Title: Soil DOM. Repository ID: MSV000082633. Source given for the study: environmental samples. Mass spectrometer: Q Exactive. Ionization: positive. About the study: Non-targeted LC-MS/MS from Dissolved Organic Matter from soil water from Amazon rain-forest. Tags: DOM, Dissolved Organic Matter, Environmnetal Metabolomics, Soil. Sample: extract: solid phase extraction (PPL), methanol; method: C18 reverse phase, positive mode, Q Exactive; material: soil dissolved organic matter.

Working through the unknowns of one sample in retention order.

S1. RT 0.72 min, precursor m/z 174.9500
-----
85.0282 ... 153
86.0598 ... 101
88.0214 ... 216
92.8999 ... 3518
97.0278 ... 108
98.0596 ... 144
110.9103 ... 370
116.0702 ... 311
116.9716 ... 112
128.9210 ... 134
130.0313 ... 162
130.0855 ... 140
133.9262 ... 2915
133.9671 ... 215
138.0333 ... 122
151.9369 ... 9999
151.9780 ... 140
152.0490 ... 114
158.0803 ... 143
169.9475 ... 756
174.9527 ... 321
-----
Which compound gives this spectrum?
Likely inorganic or metal-containing ion.

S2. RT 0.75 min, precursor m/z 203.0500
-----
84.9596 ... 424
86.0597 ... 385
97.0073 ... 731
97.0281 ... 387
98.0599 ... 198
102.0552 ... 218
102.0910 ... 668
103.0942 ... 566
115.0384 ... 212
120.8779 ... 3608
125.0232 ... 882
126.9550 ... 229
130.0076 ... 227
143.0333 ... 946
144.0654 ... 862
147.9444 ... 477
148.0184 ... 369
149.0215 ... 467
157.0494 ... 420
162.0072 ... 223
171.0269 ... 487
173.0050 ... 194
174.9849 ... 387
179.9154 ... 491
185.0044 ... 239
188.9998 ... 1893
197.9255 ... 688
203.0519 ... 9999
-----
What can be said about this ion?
Low-mass fragments fit 144.0654 C6H10NO3+, 125.0232 C6H5O3+, 98.0599 C5H8NO+, 97.0281 C5H5O2+, 86.0597 C4H8NO+. No confident formula. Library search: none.

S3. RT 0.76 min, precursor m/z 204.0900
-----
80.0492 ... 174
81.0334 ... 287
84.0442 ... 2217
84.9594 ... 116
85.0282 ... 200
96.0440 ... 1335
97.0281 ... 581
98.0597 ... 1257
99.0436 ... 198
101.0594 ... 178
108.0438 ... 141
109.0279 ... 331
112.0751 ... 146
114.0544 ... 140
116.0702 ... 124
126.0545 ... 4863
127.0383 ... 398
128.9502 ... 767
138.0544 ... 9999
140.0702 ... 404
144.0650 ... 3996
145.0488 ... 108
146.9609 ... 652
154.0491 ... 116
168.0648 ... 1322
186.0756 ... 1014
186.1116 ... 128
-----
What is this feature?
Low-mass fragments fit 138.0544 C7H8NO2+, 98.0597 C5H8NO+, 96.0440 C5H6NO+, 84.0442 C4H6NO+. No confident formula. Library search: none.
